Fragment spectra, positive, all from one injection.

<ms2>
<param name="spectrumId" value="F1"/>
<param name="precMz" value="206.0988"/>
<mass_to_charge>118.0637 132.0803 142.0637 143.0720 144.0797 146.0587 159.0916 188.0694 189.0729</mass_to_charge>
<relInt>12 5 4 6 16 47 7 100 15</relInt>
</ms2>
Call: Fragments with one fitting formula: 144.0797 C10H10N+, 132.0803 C9H10N+. RT 95 s.

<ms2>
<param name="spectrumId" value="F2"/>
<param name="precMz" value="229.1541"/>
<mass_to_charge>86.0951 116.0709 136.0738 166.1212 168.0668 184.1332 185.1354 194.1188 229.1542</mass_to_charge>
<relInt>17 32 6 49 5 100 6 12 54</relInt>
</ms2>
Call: Ion C11H21N2O3+, likely [M+H]+ of C11H20N2O3; structure open. Estimated probability 0.83. RT 98 s.
Fragment ions: 86.0951 = C5H12N+ loss of C6H9NO3; 116.0709 = C5H10NO2+ loss of C6H11NO; 136.0738 = C8H10NO+ loss of C3H11NO2; 166.1212 = C10H16NO+ loss of CH5NO2; 184.1332 = C10H18NO2+ loss of CH3NO; 229.1542 = C11H21N2O3+ precursor

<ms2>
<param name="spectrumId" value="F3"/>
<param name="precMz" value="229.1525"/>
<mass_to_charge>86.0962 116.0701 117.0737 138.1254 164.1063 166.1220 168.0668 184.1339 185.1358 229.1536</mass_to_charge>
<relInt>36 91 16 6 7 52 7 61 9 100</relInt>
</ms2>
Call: Ion C11H21N2O3+, likely [M+H]+ of C11H20N2O3; structure open. This scan alone may not settle the call. Estimated probability 0.87. RT 99 s.
Structure candidates for C11H20N2O3 [M+H]+, most likely first: H-Ile-Pro-OH, CCC(C)C(N)C(=O)N1CCCC1C(=O)O (0.17); Leucylproline, CC(C)CC(N)C(=O)N1CCCC1C(=O)O (0.06); not listed (0.77)
Fragment ions: 86.0962 = C5H12N+ loss of C6H9NO3; 116.0701 = C5H10NO2+ loss of C6H11NO; 164.1063 = C10H14NO+ loss of CH7NO2; 166.1220 = C10H16NO+ loss of CH5NO2; 229.1536 = C11H21N2O3+ precursor

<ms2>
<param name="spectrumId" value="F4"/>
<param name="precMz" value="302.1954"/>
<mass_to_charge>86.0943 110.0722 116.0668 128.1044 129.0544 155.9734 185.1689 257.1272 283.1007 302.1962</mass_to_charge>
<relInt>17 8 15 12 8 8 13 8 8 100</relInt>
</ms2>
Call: Tentative composition C15H28NO5+. This scan alone may not settle the call. RT 100 s.

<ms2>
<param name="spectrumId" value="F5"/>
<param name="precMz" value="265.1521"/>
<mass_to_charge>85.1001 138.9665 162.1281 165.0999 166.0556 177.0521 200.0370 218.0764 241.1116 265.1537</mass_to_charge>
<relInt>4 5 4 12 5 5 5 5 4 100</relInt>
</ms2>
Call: Fragments with one fitting formula: 85.1001 C6H13+. RT 101 s.

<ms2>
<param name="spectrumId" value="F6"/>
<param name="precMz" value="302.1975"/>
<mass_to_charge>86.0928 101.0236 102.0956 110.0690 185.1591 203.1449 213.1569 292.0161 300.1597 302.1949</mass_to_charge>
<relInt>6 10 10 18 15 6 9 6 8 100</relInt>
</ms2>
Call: Tentative composition C15H28NO5+. This scan alone may not settle the call. RT 102 s.

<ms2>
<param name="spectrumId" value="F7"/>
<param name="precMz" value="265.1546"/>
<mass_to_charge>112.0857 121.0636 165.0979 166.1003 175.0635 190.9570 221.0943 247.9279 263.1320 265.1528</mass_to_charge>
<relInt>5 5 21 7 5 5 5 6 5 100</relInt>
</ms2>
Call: Tentative composition C14H21N2O3+. This scan alone may not settle the call. RT 103 s.

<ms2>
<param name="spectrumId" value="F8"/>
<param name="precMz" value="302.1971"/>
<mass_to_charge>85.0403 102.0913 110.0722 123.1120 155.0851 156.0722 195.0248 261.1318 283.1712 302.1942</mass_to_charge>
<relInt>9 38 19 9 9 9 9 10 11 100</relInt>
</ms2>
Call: Tentative composition C15H28NO5+. This scan alone may not settle the call. RT 104 s.

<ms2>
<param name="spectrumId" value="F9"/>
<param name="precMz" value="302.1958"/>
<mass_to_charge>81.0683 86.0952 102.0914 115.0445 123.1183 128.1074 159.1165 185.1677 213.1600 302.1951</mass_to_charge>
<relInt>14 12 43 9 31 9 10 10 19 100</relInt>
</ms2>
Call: The ion is C15H28NO5+. This scan alone may not settle the call. RT 104 s.

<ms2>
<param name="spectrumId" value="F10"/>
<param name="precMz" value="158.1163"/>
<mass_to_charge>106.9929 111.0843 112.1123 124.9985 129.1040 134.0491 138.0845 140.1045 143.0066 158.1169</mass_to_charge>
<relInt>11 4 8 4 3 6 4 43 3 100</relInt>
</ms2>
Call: The ion is C8H16NO2+. This scan alone may not settle the call. RT 105 s.

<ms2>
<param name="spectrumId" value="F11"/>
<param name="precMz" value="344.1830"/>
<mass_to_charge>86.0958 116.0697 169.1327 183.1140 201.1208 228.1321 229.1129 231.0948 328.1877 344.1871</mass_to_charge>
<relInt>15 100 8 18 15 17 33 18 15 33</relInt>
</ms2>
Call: Tentative composition C15H26N3O6+. This scan alone may not settle the call. Estimated probability 0.82. RT 107 s.
Structure candidates for C15H25N3O6 [M+H]+, most likely first: Leu-Asp-Pro, CC(C)CC(N)C(=O)NC(CC(=O)O)C(=O)N1CCCC1C(=O)O (0.11); Ile-Asp-Pro, CCC(C)C(N)C(=O)NC(CC(=O)O)C(=O)N1CCCC1C(=O)O (0.09); Asp-Ile-Pro, CCC(C)C(NC(=O)C(N)CC(=O)O)C(=O)N1CCCC1C(=O)O (0.07); Asp-Leu-Pro, CC(C)CC(NC(=O)C(N)CC(=O)O)C(=O)N1CCCC1C(=O)O (0.03); not listed (0.70)
Fragment ions: 86.0958 = C5H12N+; 116.0697 = C5H10NO2+; 169.1327 = C9H17N2O+ loss of C6H9NO5; 201.1208 = C9H17N2O3+ loss of C6H9NO3; 228.1321 = C10H18N3O3+ loss of C5H8O3; 231.0948 = C9H15N2O5+ loss of C6H11NO

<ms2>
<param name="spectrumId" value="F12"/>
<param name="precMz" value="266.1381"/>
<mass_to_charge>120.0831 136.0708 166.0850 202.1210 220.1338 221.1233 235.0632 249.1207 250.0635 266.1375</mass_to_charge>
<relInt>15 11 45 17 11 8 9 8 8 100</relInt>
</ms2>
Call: The ion is C14H20NO4+. RT 108 s.

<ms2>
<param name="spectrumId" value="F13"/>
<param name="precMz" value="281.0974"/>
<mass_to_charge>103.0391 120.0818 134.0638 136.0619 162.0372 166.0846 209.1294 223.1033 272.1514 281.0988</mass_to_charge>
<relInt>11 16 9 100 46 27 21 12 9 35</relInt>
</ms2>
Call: Tentative composition C10H13N6O4+. This scan alone may not settle the call. Estimated probability 0.67. RT 111 s.
Structure candidates for C10H12N6O4 [M+H]+, most likely first: 3-hydroxy-2-(7H-purin-6-ylcarbamoylamino)butanoic acid, CC(O)C(NC(=O)Nc1ncnc2nc[nH]c12)C(=O)O (0.40); not listed (0.60)
Fragment ions: 103.0391 = C4H7O3+ loss of C6H6N6O; 136.0619 = C5H6N5+ loss of C5H7NO4; 281.0988 = C10H13N6O4+ precursor

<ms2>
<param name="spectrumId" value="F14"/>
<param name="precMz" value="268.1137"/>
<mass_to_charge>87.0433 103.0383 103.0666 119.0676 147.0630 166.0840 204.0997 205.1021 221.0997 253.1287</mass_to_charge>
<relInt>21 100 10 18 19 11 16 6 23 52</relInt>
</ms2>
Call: Fragments with one fitting formula: 103.0383 C4H7O3+, 87.0433 C4H7O2+. RT 111 s.

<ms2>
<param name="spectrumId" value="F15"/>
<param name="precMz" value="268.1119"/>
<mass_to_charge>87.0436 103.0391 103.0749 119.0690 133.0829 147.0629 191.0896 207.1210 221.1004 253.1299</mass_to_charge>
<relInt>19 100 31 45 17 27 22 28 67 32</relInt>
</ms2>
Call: Fragments with one fitting formula: 87.0436 C4H7O2+. RT 112 s.

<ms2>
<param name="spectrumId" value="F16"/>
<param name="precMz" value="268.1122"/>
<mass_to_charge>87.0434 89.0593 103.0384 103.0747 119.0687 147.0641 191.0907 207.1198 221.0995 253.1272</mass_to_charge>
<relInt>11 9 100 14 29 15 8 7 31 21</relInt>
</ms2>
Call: Fragments with one fitting formula: 119.0687 C5H11O3+, 103.0384 C4H7O3+, 89.0593 C4H9O2+, 87.0434 C4H7O2+. RT 113 s.

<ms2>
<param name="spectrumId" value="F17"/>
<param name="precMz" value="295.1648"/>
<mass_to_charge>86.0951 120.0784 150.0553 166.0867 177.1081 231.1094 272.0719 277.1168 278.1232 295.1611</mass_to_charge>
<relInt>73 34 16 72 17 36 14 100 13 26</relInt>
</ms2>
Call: Tentative composition C15H23N2O4+. RT 114 s.

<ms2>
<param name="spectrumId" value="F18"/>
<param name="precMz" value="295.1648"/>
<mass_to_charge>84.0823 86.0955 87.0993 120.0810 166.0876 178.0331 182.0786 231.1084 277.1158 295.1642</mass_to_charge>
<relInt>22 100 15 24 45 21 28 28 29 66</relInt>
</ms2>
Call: Tentative composition C15H23N2O4+. This scan alone may not settle the call. RT 115 s.

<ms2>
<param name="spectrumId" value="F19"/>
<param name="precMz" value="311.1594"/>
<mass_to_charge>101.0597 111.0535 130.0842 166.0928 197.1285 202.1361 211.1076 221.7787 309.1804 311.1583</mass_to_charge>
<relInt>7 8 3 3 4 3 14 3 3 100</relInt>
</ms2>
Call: Tentative composition C15H23N2O5+. Another ion of the same compound would help confirm this. Estimated probability 0.63. RT 116 s.
Fragment ions: 101.0597 = C5H9O2+; 111.0535 = C5H7N2O+; 130.0842 = C6H12NO2+ loss of C9H11NO3; 197.1285 = C10H17N2O2+ loss of C5H6O3; 211.1076 = C10H15N2O3+ loss of C5H8O2; 311.1583 = C15H23N2O5+ precursor

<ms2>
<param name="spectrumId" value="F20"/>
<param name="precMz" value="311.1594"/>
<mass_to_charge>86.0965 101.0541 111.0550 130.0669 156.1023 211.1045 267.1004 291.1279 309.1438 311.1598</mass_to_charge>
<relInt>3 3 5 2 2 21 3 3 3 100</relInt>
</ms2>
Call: Tentative composition C15H23N2O5+. Another ion of the same compound would help confirm this. RT 117 s.

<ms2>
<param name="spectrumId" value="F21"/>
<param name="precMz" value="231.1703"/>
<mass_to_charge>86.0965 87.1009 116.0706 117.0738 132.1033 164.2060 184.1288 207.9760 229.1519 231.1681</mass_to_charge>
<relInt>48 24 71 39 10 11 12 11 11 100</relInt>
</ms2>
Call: Ion C11H23N2O3+, likely [M+H]+ of C11H22N2O3; structure open. RT 118 s.

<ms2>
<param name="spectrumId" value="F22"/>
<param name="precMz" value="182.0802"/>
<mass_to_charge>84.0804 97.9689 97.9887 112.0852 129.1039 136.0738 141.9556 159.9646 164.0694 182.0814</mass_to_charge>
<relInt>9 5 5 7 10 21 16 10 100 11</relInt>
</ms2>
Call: Ion C9H12NO3+, likely [M+H]+ of C9H11NO3; structure open. Estimated probability 0.85. RT 119 s.
Fragment ions: 84.0804 = C5H10N+ loss of C4H2O3; 136.0738 = C8H10NO+ loss of CH2O2; 164.0694 = C9H10NO2+ loss of H2O; 182.0814 = C9H12NO3+ precursor

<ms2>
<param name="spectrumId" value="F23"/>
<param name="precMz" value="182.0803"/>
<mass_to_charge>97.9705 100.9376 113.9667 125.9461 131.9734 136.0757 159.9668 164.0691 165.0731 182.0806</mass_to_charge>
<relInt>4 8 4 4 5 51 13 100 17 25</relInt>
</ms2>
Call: Ion C9H12NO3+, likely [M+H]+ of C9H11NO3; structure open. This scan alone may not settle the call. Estimated probability 0.82. RT 120 s.
Fragment ions: 136.0757 = C8H10NO+ loss of CH2O2; 164.0691 = C9H10NO2+ loss of H2O; 182.0806 = C9H12NO3+ precursor

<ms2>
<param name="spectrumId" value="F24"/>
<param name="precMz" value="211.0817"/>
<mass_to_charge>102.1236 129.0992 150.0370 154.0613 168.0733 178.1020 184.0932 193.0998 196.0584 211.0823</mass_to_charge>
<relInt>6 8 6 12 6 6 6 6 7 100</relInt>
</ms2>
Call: The ion is C8H11N4O3+. This scan alone may not settle the call. RT 120 s.

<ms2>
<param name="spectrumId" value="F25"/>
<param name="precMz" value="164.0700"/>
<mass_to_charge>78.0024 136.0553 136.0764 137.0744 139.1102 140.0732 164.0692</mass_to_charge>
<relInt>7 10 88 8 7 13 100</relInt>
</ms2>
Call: Tentative composition C9H10NO2+. This scan alone may not settle the call. RT 120 s.

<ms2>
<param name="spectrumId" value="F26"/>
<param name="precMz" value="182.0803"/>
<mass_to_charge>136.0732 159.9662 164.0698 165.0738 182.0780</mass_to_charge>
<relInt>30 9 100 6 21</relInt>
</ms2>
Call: Ion C9H12NO3+, likely [M+H]+ of C9H11NO3; structure open. This scan alone may not settle the call. Estimated probability 0.82. RT 120 s.
Fragment ions: 164.0698 = C9H10NO2+ loss of H2O

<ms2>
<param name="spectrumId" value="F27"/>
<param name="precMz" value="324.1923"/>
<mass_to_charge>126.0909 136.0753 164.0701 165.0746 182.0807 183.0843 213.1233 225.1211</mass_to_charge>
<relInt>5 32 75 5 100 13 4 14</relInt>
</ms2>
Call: Tentative composition C16H26N3O4+. Estimated probability 0.76. RT 121 s.
Fragment ions: 126.0909 = C7H12NO+ loss of C9H14N2O3; 136.0753 = C8H10NO+ loss of C8H16N2O3; 164.0701 = C9H10NO2+ loss of C7H16N2O2; 182.0807 = C9H12NO3+ loss of C7H14N2O; 213.1233 = C10H17N2O3+ loss of C6H9NO; 225.1211 = C11H17N2O3+ loss of C5H9NO

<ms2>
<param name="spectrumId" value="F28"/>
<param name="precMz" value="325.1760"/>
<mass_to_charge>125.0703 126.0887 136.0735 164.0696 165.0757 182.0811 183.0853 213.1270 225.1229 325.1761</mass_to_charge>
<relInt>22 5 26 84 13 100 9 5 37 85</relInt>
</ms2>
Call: Tentative composition C16H25N2O5+. This scan alone may not settle the call. Estimated probability 0.64. RT 122 s.
Fragment ions: 125.0703 = C6H9N2O+; 164.0696 = C9H10NO2+ loss of C7H15NO3; 182.0811 = C9H12NO3+ loss of C7H13NO2; 213.1270 = C15H17O+ loss of CH8N2O4; 225.1229 = C11H17N2O3+ loss of C5H8O2; 325.1761 = C16H25N2O5+ precursor

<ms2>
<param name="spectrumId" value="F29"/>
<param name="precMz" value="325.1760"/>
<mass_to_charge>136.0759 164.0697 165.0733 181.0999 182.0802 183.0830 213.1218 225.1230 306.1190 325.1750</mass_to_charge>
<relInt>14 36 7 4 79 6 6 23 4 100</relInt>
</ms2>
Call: Tentative composition C16H25N2O5+. This scan alone may not settle the call. Estimated probability 0.62. RT 122 s.
Fragment ions: 136.0759 = C8H10NO+ loss of C8H15NO4; 164.0697 = C9H10NO2+ loss of C7H15NO3; 181.0999 = C14H13+ loss of C2H12N2O5; 182.0802 = C9H12NO3+ loss of C7H13NO2; 213.1218 = C10H17N2O3+ loss of C6H8O2; 225.1230 = C11H17N2O3+ loss of C5H8O2; 325.1750 = C16H25N2O5+ precursor

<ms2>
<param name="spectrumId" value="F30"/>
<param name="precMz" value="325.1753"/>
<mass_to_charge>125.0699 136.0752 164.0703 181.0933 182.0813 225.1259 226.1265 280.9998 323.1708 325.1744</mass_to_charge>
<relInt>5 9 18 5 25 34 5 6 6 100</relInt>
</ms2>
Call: Tentative composition C16H25N2O5+. This scan alone may not settle the call. RT 123 s.

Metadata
Organism or sample type: Homo sapiens
Mass spectrometer: maXis impact HD
Sample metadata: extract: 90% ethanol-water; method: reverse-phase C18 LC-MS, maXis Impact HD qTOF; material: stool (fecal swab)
Dataset: American Gut Phase 1 - Metabolomics
